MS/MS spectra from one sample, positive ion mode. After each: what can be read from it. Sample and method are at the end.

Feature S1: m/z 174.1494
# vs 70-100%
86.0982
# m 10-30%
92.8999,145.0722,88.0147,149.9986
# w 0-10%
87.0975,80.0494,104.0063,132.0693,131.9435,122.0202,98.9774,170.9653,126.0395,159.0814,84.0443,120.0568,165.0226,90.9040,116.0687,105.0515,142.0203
The ion is C9H20NO2+. Much of the strong signal is not assigned to this ion. It comes off at 2.6 min.

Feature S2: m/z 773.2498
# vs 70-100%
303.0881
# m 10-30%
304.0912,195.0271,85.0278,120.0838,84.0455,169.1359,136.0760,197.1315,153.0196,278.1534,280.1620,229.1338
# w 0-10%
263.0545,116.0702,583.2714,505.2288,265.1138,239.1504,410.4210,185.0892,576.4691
Ion C34H45O20+, likely [M+H]+ of C34H44O20; structure open. Likely class: Flavonoids. This scan alone may not settle the call. Confidence 0.82. It comes off at 2.8 min.
Assigned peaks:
  m/z 85.0278 C4H5O2+
  m/z 153.0196 C7H5O4+
  m/z 239.1504 C10H23O6+
  m/z 263.0545 C13H11O6+
  m/z 278.1534 C16H22O4+•
  m/z 303.0881 C16H15O6+
  m/z 505.2288 C23H37O12+
Structure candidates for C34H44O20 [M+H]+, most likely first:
  alpha-Glucosyl Hesperidin, COc1ccc(C2CC(=O)c3c(O)cc(OC4OC(COC5OC(C)C(O)C(O)C5O)C(OC5OC(CO)C(O)C(O)C5O)C(O)C4O)cc3O2)cc1O (0.20)
  none of these (0.80)

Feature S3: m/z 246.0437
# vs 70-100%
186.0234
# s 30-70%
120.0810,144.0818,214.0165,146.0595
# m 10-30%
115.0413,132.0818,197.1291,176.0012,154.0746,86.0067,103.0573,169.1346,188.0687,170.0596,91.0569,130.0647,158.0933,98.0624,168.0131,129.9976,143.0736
Ion C9H12NO5S+, likely [M+H]+ of C9H11NO5S; structure open. This scan alone may not settle the call. Confidence 0.72. It comes off at 2.8 min.
Assigned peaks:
  m/z 86.0067 C3H4NS+
  m/z 115.0413 C8H5N+•
  m/z 120.0810 C8H10N+
  m/z 130.0647 C9H8N+
  m/z 132.0818 C9H10N+
  m/z 168.0131 C7H6NO2S+ loss of C2H6O3
  m/z 176.0012 C5H6NO4S+ loss of C4H6O
  m/z 186.0234 C7H8NO3S+ loss of C2H4O2
  m/z 214.0165 C8H8NO4S+ loss of CH4O

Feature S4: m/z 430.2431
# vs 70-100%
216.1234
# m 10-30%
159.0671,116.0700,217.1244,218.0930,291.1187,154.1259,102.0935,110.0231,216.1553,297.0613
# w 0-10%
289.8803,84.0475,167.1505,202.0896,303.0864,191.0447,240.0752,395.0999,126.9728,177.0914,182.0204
Tentative composition C21H36NO8+. This scan alone may not settle the call. It comes off at 2.8 min.

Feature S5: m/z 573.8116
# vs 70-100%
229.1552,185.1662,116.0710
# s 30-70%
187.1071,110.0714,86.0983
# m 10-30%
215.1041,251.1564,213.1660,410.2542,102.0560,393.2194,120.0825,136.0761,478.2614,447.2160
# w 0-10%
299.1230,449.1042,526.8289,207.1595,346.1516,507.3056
Low-mass fragments fit 116.0710 C5H10NO2+, 110.0714 C5H8N3+, 102.0560 C4H8NO2+. Often a marker: 110.0714 (histidine immonium); isomers are possible. It comes off at 2.9 min.

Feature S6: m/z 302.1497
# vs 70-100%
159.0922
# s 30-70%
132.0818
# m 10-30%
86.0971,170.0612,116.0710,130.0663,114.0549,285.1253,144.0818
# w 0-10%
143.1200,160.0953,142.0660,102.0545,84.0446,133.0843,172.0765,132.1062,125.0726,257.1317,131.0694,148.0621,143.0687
Likely trp-pro, NC(Cc1c[nH]c2ccccc12)C(=O)N1CCCC1C(=O)O or a close isomer (C16H19N3O3, [M+H]+). Likely class: Carboxylic acids and derivatives. Confidence 0.77. It comes off at 2.5 min.
Assigned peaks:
  m/z 84.0446 C4H6NO+
  m/z 86.0971 C5H12N+
  m/z 102.0545 C4H8NO2+
  m/z 114.0549 C5H8NO2+
  m/z 116.0710 C5H10NO2+
  m/z 130.0663 C9H8N+
  m/z 132.0818 C9H10N+
  m/z 142.0660 C10H8N+
  m/z 144.0818 C10H10N+
  m/z 159.0922 C10H11N2+
  m/z 170.0612 C11H8NO+
  m/z 172.0765 C11H10NO+
  m/z 285.1253 C16H17N2O3+ loss of NH3
Structure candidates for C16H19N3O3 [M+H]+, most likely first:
  trp-pro, NC(Cc1c[nH]c2ccccc12)C(=O)N1CCCC1C(=O)O (0.77)
  none of these (0.23)

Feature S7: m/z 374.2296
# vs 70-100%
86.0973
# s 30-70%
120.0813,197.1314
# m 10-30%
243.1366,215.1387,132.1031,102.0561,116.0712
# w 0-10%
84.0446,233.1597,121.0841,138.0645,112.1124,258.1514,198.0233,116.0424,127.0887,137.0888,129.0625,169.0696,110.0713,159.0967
Tentative composition C17H32N3O6+. Confidence 0.54. It comes off at 2.6 min.
Assigned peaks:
  m/z 84.0446 C4H6NO+
  m/z 86.0973 C5H12N+
  m/z 102.0561 C4H8NO2+
  m/z 110.0713 C5H8N3+
  m/z 112.1124 C7H14N+
  m/z 116.0712 C5H10NO2+
  m/z 120.0813 C8H10N+
  m/z 132.1031 C6H14NO2+
  m/z 215.1387 C10H19N2O3+
  m/z 243.1366 C14H17N3O+•
  m/z 258.1514 C16H20NO2+
Structure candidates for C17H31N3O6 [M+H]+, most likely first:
  Ile-Glu-Ile, CCC(C)C(N)C(=O)NC(CCC(=O)O)C(=O)NC(C(=O)O)C(C)CC (0.15)
  Ile-Glu-Leu, CCC(C)C(N)C(=O)NC(CCC(=O)O)C(=O)NC(CC(C)C)C(=O)O (0.08)
  Leu-Glu-Ile, CCC(C)C(NC(=O)C(CCC(=O)O)NC(=O)C(N)CC(C)C)C(=O)O (0.07)
  Leu-Glu-Leu, CC(C)CC(N)C(=O)NC(CCC(=O)O)C(=O)NC(CC(C)C)C(=O)O (0.05)
  none of these (0.65)

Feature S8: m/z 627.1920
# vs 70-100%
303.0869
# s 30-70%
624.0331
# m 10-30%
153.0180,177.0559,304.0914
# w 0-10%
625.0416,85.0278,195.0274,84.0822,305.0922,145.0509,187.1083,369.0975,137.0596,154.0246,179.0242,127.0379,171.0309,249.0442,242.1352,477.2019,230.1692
Ion C28H35O16+, likely [M+H]+ of C28H34O16; structure open. Confidence 0.89. It comes off at 2.9 min.
Assigned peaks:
  m/z 85.0278 C4H5O2+
  m/z 145.0509 C6H9O4+
  m/z 153.0180 C7H5O4+
  m/z 177.0559 C10H9O3+
  m/z 303.0869 C16H15O6+
  m/z 369.0975 C20H17O7+

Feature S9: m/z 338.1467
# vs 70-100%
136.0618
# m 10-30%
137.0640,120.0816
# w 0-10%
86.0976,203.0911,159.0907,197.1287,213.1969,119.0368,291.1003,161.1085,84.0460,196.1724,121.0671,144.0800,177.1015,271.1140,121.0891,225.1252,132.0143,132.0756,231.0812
Ion C14H20N5O5+, likely [M+H]+ of C14H19N5O5; structure open. This scan alone may not settle the call. Confidence 0.92. It comes off at 2.6 min.
Assigned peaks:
  m/z 86.0976 C5H12N+
  m/z 120.0816 C8H10N+
  m/z 161.1085 C10H13N2+
  m/z 197.1287 C10H17N2O2+

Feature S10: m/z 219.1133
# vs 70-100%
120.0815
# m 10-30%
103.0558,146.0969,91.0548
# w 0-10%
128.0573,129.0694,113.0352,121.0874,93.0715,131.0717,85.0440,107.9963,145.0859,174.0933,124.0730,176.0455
Ion C12H15N2O2+, likely [M+H]+ of C12H14N2O2; structure open. This scan alone may not settle the call. Confidence 0.92. It comes off at 2.5 min.
Assigned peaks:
  m/z 91.0548 C7H7+
  m/z 113.0352 C4H5N2O2+
  m/z 120.0815 C8H10N+ loss of C4H5NO2
  m/z 129.0694 C10H9+ loss of C2H6N2O2
  m/z 146.0969 C10H12N+ loss of C2H3NO2
Structure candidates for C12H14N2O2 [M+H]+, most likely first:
  Cyclo(L-Phe-Ala), CC1NC(=O)C(Cc2ccccc2)NC1=O (0.47)
  none of these (0.53)

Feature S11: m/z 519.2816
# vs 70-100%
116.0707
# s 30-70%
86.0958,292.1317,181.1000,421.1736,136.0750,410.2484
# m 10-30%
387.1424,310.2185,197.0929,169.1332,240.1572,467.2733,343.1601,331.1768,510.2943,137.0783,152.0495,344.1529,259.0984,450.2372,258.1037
Low-mass fragments fit 116.0707 C5H10NO2+, 86.0958 C5H12N+. Often a marker: 86.0958 (leucine or isoleucine immonium); isomers are possible. It comes off at 2.8 min.

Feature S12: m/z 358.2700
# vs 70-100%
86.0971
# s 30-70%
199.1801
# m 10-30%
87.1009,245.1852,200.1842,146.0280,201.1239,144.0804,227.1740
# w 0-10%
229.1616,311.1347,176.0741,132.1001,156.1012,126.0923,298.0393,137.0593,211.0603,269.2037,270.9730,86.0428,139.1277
Tentative composition C18H36N3O4+. Confidence 0.57. It comes off at 2.7 min.
Assigned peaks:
  m/z 86.0971 C5H12N+
  m/z 126.0923 C7H12NO+
  m/z 144.0804 C10H10N+
  m/z 199.1801 C11H23N2O+
  m/z 201.1239 C9H17N2O3+
  m/z 269.2037 C18H25N2+ loss of H11NO4
Structure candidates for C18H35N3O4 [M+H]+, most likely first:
  Leu-leu-leu, CC(C)CC(N)C(=O)NC(CC(C)C)C(=O)NC(CC(C)C)C(=O)O (0.22)
  Ile-Ile-Ile, CCC(C)C(N)C(=O)NC(C(=O)NC(C(=O)O)C(C)CC)C(C)CC (0.08)
  Ile-Leu-Leu, CCC(C)C(N)C(=O)NC(CC(C)C)C(=O)NC(CC(C)C)C(=O)O (0.04)
  Leu-Ile-Ile, CCC(C)C(NC(=O)C(NC(=O)C(N)CC(C)C)C(C)CC)C(=O)O (0.04)
  Leu-Ile-Leu, CCC(C)C(NC(=O)C(N)CC(C)C)C(=O)NC(CC(C)C)C(=O)O (0.03)
  none of these (0.59)

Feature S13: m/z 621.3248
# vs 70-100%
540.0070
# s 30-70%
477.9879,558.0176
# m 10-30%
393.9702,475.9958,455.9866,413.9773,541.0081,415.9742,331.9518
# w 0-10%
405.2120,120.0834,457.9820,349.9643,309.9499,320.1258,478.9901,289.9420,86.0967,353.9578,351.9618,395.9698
Ion C29H45N6O9+, likely [M+H]+ of C29H44N6O9; structure open. Much of the strong signal is not assigned to this ion. It comes off at 2.7 min.

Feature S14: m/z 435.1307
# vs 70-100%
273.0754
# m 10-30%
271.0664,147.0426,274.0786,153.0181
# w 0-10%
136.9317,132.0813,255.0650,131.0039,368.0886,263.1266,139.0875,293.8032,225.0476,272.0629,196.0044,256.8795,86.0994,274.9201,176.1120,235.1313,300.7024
[M+H]+ of C21H22O10; a weak lead is naringenin-7-O-glucoside, O=C1CC(c2ccc(O)cc2)Oc2cc(OC3OC(CO)C(O)C(O)C3O)cc(O)c21 or something close to it. Confidence 0.56. It comes off at 2.9 min.
Assigned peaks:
  m/z 153.0181 C7H5O4+
  m/z 255.0650 C15H11O4+
  m/z 271.0664 C8H15O10+
  m/z 273.0754 C15H13O5+
Structure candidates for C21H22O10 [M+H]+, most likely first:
  naringenin-7-O-glucoside, O=C1CC(c2ccc(O)cc2)Oc2cc(OC3OC(CO)C(O)C(O)C3O)cc(O)c21 (0.10)
  Isosalipurposide, O=C(C=Cc1ccc(O)cc1)c1c(O)cc(O)cc1OC1OC(CO)C(O)C(O)C1O (0.07)
  none of these (0.83)

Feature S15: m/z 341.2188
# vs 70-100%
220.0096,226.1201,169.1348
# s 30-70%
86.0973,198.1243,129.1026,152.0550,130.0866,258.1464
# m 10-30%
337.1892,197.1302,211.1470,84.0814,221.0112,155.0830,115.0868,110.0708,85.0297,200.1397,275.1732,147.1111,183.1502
Ion C16H29N4O4+, likely [M+H]+ of C16H28N4O4; structure open. Confidence 0.83. It comes off at 2.3 min.
Assigned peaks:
  m/z 84.0814 C5H10N+
  m/z 85.0297 C4H5O2+
  m/z 86.0973 C5H12N+
  m/z 110.0708 C5H8N3+
  m/z 115.0868 C5H11N2O+
  m/z 129.1026 C6H13N2O+
  m/z 130.0866 C6H12NO2+
  m/z 155.0830 C7H11N2O2+
  m/z 169.1348 C9H17N2O+
  m/z 183.1502 C10H19N2O+
  m/z 197.1302 C10H17N2O2+
  m/z 198.1243 C9H16N3O2+
  m/z 200.1397 C9H18N3O2+
  m/z 226.1201 C10H16N3O3+
  m/z 258.1464 C11H20N3O4+ loss of C5H9N
  m/z 275.1732 C11H23N4O4+ loss of C5H6

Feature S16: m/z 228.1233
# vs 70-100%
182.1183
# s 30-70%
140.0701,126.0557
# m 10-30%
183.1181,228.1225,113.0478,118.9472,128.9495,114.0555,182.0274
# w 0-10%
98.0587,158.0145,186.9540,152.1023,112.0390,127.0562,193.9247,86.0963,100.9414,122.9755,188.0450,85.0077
Ion C11H18NO4+, likely [M+H]+ of C11H17NO4; structure open. Confidence 0.77. It comes off at 2.7 min.
Assigned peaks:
  m/z 86.0963 C5H12N+
  m/z 112.0390 C5H6NO2+
  m/z 114.0555 C5H8NO2+
  m/z 126.0557 C6H8NO2+
  m/z 182.1183 C10H16NO2+ loss of CH2O2
  m/z 228.1225 C11H18NO4+ precursor

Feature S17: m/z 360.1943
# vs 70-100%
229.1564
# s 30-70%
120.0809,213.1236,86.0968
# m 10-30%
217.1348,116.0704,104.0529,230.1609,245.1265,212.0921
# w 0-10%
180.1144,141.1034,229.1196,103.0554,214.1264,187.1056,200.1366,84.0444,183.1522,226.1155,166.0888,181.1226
Ion C16H30N3O4S+, likely [M+H]+ of C16H29N3O4S; structure open. Confidence 0.71. It comes off at 2.5 min.
Assigned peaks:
  m/z 84.0444 C4H6NO+
  m/z 86.0968 C5H12N+
  m/z 103.0554 C8H7+
  m/z 104.0529 C4H10NS+
  m/z 116.0704 C5H10NO2+
  m/z 120.0809 C8H10N+
  m/z 141.1034 C7H13N2O+
  m/z 180.1144 C9H14N3O+
  m/z 181.1226 C11H17O2+
  m/z 212.0921 C10H14NO4+
  m/z 213.1236 C10H17N2O3+
  m/z 217.1348 C13H17N2O+
  m/z 229.1196 C10H17N2O4+
  m/z 229.1564 C11H21N2O3+

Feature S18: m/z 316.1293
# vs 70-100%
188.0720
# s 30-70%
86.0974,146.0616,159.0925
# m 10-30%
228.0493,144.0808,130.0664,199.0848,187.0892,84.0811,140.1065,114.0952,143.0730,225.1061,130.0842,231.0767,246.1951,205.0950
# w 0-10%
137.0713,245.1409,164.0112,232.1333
Ion C16H18N3O4+, likely [M+H]+ of C16H17N3O4; structure open. Confidence 0.85. It comes off at 2.7 min.
Assigned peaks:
  m/z 84.0811 C5H10N+
  m/z 86.0974 C5H12N+
  m/z 130.0664 C9H8N+
  m/z 137.0713 C7H9N2O+
  m/z 143.0730 C10H9N+•
  m/z 144.0808 C10H10N+
  m/z 146.0616 C9H8NO+
  m/z 159.0925 C10H11N2+
  m/z 188.0720 C11H10NO2+
  m/z 199.0848 C9H13NO4+•
  m/z 231.0767 C12H11N2O3+ loss of C4H7NO
  m/z 232.1333 C14H18NO2+ loss of C2N2O2
Structure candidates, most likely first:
  PyroGlu-Trp, O=C1CCC(C(=O)NC(Cc2c[nH]c3ccccc23)C(=O)O)N1 as [M+H]+ (0.36)
  Golotimod, NC(CCC(=O)NC(Cc1c[nH]c2ccccc12)C(=O)O)C(=O)O as [M+H-H2O]+ (0.06)
  C=CC(=O)NCC(=O)NC(Cc1c[nH]c2ccccc12)C(=O)O as [M+H]+ (in silico) (0.04)
  none of these (0.54)

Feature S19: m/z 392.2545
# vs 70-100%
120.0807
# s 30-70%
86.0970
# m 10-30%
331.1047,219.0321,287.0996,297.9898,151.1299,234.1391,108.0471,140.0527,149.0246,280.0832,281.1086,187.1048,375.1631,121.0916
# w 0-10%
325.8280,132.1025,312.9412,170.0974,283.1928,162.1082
Ion C21H34N3O4+, likely [M+H]+ of C21H33N3O4; structure open. Confidence 0.72. It comes off at 2.9 min.
Assigned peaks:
  m/z 86.0970 C5H12N+
  m/z 120.0807 C8H10N+
  m/z 132.1025 C6H14NO2+
  m/z 149.0246 C8H5O3+
  m/z 170.0974 C12H12N+
  m/z 283.1928 C16H27O4+
Structure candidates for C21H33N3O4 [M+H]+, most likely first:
  Ile-Phe-Leu, CCC(C)C(N)C(=O)NC(Cc1ccccc1)C(=O)NC(CC(C)C)C(=O)O (0.08)
  Leu-Phe-Leu, CC(C)CC(N)C(=O)NC(Cc1ccccc1)C(=O)NC(CC(C)C)C(=O)O (0.06)
  Ile-Phe-Ile, CCC(C)C(N)C(=O)NC(Cc1ccccc1)C(=O)NC(C(=O)O)C(C)CC (0.05)
  Leu-Leu-Phe, CC(C)CC(N)C(=O)NC(CC(C)C)C(=O)NC(Cc1ccccc1)C(=O)O (0.05)
  Leu-Phe-Ile, CCC(C)C(NC(=O)C(Cc1ccccc1)NC(=O)C(N)CC(C)C)C(=O)O (0.04)
  none of these (0.72)

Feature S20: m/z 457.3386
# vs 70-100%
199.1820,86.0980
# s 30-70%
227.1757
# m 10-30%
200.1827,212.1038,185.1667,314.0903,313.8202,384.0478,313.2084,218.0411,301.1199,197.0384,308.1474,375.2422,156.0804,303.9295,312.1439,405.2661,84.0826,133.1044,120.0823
Tentative composition C23H45N4O5+. Much of the strong signal is not assigned to this ion. It comes off at 2.9 min.

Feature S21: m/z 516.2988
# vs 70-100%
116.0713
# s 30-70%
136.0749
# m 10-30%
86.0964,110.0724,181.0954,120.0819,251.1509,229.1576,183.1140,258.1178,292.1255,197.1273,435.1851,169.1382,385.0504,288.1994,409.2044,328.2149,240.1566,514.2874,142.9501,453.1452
Low-mass fragments fit 120.0819 C8H10N+, 116.0713 C5H10NO2+, 86.0964 C5H12N+. Often a marker: 120.0819 (phenylalanine immonium), 86.0964 (leucine or isoleucine immonium); isomers are possible. It comes off at 2.8 min.

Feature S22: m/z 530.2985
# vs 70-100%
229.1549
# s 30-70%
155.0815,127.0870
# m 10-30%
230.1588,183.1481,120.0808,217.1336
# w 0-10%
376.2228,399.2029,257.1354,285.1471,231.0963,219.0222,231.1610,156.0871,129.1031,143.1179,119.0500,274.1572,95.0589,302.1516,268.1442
[M+H]+ of C27H39N5O6; a weak lead is CCC(C)C(NC(=O)C1CCCN1C(=O)C(Cc1ccccc1)NC(=O)C1CCCN1C(=O)CN)C(=O)O or something close to it. Confidence 0.52. It comes off at 2.8 min.
Assigned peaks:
  m/z 119.0500 C8H7O+
  m/z 120.0808 C8H10N+
  m/z 127.0870 C6H11N2O+
  m/z 129.1031 C6H13N2O+
  m/z 143.1179 C7H15N2O+
  m/z 155.0815 C7H11N2O2+
  m/z 217.1336 C13H17N2O+
  m/z 229.1549 C11H21N2O3+
  m/z 274.1572 C15H20N3O2+
  m/z 285.1471 C13H21N2O5+
  m/z 399.2029 C21H27N4O4+
Structure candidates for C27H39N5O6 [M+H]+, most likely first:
  CCC(C)C(NC(=O)C1CCCN1C(=O)C(Cc1ccccc1)NC(=O)C1CCCN1C(=O)CN)C(=O)O (0.20)
  CC(C)CC(NC(=O)C1CCCN1C(=O)C(Cc1ccccc1)NC(=O)C1CCCN1C(=O)CN)C(=O)O (0.13)
  none of these (0.67)

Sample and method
Organism: Bacteroides dorei
Instrument: maXis
Method: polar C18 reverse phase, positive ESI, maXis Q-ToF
Material: bacterial culture
Medium: fecal culture medium with bile salts
Strain: Bacteroides dorei CL02T00C15
Extract: methanol
Time: 72 h anaerobic incubation
Title: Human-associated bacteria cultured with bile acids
